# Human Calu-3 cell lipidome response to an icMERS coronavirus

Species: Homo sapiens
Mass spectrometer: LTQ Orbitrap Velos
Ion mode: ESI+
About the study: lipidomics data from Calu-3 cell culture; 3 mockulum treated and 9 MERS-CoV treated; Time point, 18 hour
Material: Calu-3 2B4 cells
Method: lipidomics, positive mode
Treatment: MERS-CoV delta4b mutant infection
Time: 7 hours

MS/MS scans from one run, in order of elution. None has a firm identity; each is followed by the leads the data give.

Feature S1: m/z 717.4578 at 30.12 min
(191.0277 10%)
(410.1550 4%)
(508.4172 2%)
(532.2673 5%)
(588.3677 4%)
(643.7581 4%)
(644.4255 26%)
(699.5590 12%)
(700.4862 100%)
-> Best ion formula, uncertain: C42H61N4O6+. This scan alone may not settle the call. Some main peaks are unassigned, so the spectrum may be mixed.

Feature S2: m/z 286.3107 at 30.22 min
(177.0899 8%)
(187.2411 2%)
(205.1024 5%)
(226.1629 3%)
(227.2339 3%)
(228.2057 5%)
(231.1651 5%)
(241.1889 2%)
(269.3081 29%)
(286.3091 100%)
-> Best ion formula, uncertain: C18H40NO+.

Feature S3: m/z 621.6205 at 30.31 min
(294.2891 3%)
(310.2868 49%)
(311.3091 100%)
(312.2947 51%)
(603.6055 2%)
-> Best ion formula, uncertain: C40H79N2O2+. What was isolated is the M+2 isotope of that ion.

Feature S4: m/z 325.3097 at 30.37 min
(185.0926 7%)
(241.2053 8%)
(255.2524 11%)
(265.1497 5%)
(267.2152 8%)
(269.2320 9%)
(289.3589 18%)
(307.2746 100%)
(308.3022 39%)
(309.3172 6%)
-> Best ion formula, uncertain: C21H41O2+. This scan alone may not settle the call. Some main peaks are unassigned, so the spectrum may be mixed.

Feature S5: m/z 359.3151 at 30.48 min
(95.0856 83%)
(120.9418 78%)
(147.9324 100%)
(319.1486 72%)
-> Best ion formula, uncertain: C21H43O4+.

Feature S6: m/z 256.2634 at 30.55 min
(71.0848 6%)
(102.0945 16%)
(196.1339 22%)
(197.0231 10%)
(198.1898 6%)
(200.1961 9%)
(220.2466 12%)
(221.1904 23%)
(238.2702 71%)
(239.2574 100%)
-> Best ion formula, uncertain: C16H34NO+.

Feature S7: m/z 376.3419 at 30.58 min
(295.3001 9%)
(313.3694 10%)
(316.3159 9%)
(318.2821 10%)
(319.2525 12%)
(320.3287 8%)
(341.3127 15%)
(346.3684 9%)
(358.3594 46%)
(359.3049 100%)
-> Best ion formula, uncertain: C21H46NO4+.

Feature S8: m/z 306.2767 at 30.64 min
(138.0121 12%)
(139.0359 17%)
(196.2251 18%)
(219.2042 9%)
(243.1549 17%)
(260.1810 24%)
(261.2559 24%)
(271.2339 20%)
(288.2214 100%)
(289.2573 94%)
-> Best ion formula, uncertain: C18H37NNaO+. This ion alone may not settle the call. Some main peaks are unassigned, so the spectrum may be mixed.

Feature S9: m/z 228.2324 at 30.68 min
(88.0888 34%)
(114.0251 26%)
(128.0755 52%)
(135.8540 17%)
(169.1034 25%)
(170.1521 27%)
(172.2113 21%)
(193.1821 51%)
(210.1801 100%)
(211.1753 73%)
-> Best ion formula, uncertain: C14H30NO+. This scan alone may not settle the call. Some main peaks are unassigned, so the spectrum may be mixed.

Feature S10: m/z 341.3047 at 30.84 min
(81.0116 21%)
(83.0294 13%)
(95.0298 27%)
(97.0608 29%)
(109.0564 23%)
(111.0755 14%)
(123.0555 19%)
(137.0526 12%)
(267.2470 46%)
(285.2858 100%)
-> Composition C21H41O3+; not identified further. This scan alone may not settle the call. Some main peaks are unassigned, so the spectrum may be mixed.

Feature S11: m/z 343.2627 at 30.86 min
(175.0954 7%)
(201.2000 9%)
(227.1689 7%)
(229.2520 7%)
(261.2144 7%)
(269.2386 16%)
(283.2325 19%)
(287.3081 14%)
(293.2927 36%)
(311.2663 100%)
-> Composition C23H35O2+; not identified further. This scan alone may not settle the call. Some main peaks are unassigned, so the spectrum may be mixed.

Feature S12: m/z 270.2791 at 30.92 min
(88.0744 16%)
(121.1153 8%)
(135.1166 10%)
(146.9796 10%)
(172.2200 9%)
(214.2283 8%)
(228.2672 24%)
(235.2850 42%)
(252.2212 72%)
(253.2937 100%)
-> Best ion formula, uncertain: C17H36NO+. This scan alone may not settle the call.

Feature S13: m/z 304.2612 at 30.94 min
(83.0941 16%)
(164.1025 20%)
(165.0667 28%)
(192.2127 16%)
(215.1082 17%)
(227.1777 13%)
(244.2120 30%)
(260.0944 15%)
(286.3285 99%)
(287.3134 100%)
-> Best ion formula, uncertain: C18H35NNaO+. This ion alone may not settle the call.

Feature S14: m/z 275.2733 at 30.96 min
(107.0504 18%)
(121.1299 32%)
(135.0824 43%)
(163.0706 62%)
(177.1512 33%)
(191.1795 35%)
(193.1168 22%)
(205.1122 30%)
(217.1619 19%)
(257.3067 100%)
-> Composition C20H35+; not identified further. This scan alone may not settle the call. Some main peaks are unassigned, so the spectrum may be mixed.

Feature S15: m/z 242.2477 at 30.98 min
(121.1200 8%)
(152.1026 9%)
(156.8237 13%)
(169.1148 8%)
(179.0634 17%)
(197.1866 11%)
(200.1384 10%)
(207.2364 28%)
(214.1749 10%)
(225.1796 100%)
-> Best ion formula, uncertain: C15H32NO+. This scan alone may not settle the call. Some main peaks are unassigned, so the spectrum may be mixed.

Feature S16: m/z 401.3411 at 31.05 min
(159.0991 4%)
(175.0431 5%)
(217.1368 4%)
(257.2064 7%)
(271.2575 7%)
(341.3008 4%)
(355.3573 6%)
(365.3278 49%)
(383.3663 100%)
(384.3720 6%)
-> Best ion formula, uncertain: C27H45O2+. This scan alone may not settle the call. Some main peaks are unassigned, so the spectrum may be mixed.

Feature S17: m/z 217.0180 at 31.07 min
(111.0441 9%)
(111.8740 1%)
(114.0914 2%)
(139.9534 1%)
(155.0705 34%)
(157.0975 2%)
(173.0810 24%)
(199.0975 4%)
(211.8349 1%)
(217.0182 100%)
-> By mass alone: 111.0441 C6H7O2+. No formula scored well. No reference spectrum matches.

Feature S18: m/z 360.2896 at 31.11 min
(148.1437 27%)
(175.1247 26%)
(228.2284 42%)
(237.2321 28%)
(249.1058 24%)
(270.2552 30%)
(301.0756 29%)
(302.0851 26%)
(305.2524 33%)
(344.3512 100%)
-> Composition C23H38NO2+; not identified further. This scan alone may not settle the call. Some main peaks are unassigned, so the spectrum may be mixed.

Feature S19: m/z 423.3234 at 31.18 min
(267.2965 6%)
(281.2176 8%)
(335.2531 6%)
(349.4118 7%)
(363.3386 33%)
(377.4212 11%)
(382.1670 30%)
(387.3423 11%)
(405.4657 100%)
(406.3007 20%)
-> Composition C27H44NaO2+; not identified further. This ion alone may not settle the call. Some main peaks are unassigned, so the spectrum may be mixed.

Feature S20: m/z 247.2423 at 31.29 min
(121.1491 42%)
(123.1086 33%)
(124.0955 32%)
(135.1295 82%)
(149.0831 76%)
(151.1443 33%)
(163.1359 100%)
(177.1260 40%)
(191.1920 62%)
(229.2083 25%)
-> Composition C18H31+; not identified further. This scan alone may not settle the call. Some main peaks are unassigned, so the spectrum may be mixed.

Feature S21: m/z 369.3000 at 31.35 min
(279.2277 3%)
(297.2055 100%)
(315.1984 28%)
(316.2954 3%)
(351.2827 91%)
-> Best ion formula, uncertain: C22H41O4+. This scan alone may not settle the call. Some main peaks are unassigned, so the spectrum may be mixed.

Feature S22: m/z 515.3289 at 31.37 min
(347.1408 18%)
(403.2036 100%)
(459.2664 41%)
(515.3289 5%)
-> Ion C31H48O4P+, likely [M+H]+ of C31H47O4P; structure open.
Peak formulas, by exact mass: 515.3289 = C31H48O4P+ precursor; 459.2664 = C27H40O4P+ loss of C4H8; 403.2036 = C23H32O4P+; 347.1408 = C19H24O4P+

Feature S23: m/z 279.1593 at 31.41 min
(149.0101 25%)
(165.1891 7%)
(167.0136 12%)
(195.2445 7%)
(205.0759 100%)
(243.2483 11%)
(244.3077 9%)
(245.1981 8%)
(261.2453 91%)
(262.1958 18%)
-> Composition C16H23O4+; not identified further. This scan alone may not settle the call. Some main peaks are unassigned, so the spectrum may be mixed.

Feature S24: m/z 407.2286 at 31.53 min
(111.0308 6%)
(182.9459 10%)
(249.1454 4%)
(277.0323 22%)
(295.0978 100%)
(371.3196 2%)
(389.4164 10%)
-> Composition C20H39O4S2+; not identified further. This scan alone may not settle the call. Some main peaks are unassigned, so the spectrum may be mixed.

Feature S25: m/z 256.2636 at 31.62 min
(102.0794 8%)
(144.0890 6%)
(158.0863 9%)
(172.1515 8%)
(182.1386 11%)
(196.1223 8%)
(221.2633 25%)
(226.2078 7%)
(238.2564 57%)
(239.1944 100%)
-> Best ion formula, uncertain: C16H34NO+. This scan alone may not settle the call.

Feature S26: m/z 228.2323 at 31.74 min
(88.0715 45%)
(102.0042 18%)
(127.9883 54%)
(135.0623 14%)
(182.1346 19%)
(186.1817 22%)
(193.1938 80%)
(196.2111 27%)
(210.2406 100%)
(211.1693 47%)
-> Best ion formula, uncertain: C14H30NO+. The call may need more than this one scan. Some main peaks are unassigned, so the spectrum may be mixed.

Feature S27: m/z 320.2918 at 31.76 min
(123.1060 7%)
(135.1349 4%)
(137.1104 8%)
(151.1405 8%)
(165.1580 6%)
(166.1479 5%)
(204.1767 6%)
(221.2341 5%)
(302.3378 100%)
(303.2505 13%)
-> Best ion formula, uncertain: C19H39NNaO+. This ion alone may not settle the call. Some main peaks are unassigned, so the spectrum may be mixed.

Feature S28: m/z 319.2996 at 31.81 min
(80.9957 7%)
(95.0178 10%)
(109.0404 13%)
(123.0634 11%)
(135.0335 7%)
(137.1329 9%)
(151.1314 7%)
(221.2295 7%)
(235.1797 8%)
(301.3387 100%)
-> Composition C22H39O+; not identified further. This scan alone may not settle the call. Some main peaks are unassigned, so the spectrum may be mixed.

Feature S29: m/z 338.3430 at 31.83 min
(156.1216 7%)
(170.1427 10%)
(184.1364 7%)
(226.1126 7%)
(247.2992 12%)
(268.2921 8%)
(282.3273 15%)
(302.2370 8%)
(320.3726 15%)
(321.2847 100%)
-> Best ion formula, uncertain: C22H44NO+. This scan alone may not settle the call.

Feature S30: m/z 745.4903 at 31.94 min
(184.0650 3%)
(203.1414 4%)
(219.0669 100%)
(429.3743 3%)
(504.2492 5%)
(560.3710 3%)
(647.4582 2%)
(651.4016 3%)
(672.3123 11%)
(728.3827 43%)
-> Ion C44H65N4O6+, likely [M+NH4]+ of C44H61N3O6; structure open. This ion alone may not settle the call.
Peak formulas, by exact mass: 504.2492 = C29H34N3O5+; 219.0669 = C13H7N4+
